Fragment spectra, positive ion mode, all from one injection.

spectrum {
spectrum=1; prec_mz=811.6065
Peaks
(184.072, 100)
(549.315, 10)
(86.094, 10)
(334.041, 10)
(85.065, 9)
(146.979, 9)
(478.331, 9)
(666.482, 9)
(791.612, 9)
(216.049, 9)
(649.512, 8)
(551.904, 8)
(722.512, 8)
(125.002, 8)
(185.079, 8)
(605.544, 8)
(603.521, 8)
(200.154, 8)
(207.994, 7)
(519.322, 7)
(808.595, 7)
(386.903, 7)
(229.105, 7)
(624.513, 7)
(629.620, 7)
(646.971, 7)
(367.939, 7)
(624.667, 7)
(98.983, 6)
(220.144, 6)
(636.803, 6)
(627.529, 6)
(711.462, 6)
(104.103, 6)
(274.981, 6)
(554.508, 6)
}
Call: A weak lead: PC 38:4, C46H84NO8P, [M+H]+. The selected precursor is its M+1 isotope peak. Estimated probability 0.50. Eluted at 432 s.

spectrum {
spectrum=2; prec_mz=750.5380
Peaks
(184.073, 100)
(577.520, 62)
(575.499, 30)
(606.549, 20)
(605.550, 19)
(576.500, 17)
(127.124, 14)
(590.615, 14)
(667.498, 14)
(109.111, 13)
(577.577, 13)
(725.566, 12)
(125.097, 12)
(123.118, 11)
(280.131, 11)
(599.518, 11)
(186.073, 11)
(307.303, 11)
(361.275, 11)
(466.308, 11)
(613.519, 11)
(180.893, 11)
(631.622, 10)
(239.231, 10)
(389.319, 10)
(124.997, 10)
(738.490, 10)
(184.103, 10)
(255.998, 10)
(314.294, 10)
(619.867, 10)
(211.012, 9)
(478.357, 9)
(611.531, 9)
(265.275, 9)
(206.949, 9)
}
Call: By mass alone: 123.118 C9H15+. Ranked ion formulas (unconfirmed): C41H78NNaO7P+ (score 0.10, explains 75%). Eluted at 458 s.

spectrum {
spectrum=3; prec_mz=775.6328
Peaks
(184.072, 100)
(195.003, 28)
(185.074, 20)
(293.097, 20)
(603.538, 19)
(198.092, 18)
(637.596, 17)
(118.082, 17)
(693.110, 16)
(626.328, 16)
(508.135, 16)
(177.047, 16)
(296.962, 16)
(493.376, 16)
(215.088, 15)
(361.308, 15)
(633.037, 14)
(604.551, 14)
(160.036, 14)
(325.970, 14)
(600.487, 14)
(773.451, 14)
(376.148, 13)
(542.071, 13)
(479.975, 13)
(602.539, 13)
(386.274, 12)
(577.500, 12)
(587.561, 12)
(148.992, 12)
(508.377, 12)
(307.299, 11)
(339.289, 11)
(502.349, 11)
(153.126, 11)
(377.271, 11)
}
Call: Ion formula probably C43H88N2O7P+. Eluted at 440 s.

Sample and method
Mass spectrometer: maXis
This injection: run type: blank
Data set: 3D WinCF Tubes
Accession: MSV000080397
